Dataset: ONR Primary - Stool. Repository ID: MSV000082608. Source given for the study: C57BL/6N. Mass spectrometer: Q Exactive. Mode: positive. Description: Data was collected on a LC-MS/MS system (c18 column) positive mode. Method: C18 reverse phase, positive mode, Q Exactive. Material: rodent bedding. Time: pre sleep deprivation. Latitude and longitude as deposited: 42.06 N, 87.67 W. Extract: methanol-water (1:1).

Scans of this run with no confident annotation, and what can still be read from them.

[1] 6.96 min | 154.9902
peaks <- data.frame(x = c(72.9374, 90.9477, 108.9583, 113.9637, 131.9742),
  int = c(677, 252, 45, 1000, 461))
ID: Reads as inorganic or metal-containing ion.

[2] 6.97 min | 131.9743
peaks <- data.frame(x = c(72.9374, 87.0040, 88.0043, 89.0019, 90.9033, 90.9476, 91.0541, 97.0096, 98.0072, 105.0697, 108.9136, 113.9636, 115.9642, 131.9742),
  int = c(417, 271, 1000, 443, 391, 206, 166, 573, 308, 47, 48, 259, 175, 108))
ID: Mass differences fit H2O to 113.9636.

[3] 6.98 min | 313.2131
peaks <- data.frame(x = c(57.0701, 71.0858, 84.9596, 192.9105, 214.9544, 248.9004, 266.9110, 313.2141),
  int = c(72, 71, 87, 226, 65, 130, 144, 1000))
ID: The ion is C19H30NaO2+. Another ion of the same compound would help confirm this.
